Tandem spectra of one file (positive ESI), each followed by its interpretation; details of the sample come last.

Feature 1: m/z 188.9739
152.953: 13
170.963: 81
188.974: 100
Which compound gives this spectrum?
Likely inorganic or metal-containing ion. Observed at 5.8 min.

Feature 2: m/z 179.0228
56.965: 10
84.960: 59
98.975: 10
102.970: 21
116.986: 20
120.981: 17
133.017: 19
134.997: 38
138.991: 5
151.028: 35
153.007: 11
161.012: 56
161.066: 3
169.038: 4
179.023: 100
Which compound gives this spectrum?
Likely calcium adduct ion: CaC4H11O5+. Observed at 5.9 min.

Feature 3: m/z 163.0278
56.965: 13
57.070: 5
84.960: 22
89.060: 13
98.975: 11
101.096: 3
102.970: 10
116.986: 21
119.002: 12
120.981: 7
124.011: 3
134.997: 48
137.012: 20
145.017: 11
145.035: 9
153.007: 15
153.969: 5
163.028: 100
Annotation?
Likely calcium adduct ion: CaC4H11O4+. Observed at 5.9 min.

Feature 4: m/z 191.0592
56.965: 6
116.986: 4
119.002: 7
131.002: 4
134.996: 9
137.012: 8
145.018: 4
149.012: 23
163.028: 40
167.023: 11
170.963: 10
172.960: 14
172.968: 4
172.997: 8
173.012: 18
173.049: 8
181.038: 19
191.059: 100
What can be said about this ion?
Likely calcium adduct ion: CaC6H15O4+. Observed at 5.9 min.

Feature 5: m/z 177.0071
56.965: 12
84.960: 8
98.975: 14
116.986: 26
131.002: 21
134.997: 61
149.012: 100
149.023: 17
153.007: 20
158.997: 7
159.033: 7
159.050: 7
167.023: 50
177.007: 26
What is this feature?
Likely calcium adduct ion: CaC4H9O5+. Observed at 5.9 min.

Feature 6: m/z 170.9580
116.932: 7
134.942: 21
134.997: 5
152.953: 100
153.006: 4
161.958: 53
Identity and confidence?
Likely inorganic or metal-containing ion. Observed at 5.9 min.

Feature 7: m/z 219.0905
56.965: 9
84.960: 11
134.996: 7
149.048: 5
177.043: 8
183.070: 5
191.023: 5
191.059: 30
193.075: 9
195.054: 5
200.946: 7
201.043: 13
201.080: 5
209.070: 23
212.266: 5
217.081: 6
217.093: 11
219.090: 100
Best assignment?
Likely calcium adduct ion: CaC8H19O4+. Observed at 5.9 min.

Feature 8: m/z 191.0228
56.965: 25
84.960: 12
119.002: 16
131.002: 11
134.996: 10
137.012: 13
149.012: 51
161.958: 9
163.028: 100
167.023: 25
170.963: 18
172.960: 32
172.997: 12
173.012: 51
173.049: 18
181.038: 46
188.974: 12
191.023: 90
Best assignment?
Likely calcium adduct ion: CaC6H10NO2Na+. Observed at 5.9 min.

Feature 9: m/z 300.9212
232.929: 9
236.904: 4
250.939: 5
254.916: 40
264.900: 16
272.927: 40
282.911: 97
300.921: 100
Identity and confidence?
Likely inorganic or metal-containing ion. Observed at 5.9 min.

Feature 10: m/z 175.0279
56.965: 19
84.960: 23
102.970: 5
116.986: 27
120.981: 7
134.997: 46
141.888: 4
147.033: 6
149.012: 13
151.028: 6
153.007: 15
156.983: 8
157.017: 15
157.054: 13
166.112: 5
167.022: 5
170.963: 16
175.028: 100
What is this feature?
Likely calcium adduct ion: CaC5H11O4+. Observed at 5.9 min.

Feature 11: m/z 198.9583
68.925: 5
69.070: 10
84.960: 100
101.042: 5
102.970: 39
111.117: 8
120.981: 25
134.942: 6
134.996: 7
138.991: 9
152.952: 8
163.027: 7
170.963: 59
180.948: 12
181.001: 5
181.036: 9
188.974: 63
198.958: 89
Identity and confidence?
Likely inorganic or metal-containing ion. Observed at 5.9 min.

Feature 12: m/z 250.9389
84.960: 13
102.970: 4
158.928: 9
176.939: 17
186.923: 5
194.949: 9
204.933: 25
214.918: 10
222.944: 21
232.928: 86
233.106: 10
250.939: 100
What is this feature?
Likely inorganic or metal-containing ion. Observed at 5.9 min.

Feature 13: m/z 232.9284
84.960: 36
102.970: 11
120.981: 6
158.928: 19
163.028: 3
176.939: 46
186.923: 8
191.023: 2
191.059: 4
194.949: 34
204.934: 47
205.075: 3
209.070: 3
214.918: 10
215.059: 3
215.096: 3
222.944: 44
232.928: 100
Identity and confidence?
Likely inorganic or metal-containing ion. Observed at 5.9 min.

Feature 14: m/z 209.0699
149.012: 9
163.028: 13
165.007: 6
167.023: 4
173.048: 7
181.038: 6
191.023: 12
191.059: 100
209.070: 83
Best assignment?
Likely metal adduct ion. Observed at 5.9 min.

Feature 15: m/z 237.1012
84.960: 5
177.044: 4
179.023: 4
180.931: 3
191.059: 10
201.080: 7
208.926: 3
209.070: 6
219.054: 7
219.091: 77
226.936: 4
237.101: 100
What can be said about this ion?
Losses from the precursor: H2O to 219.091, C2H6O to 191.059. Observed at 5.9 min.

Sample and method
MS platform: Q Exactive HF
Study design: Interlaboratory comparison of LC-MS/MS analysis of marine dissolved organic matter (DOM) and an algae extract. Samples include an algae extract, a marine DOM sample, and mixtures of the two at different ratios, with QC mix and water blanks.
Run type: blank
Method: positive mode LC-MS/MS, Q Exactive HF
Data set: DOM Interlab-LCMS 2021 - Lab24
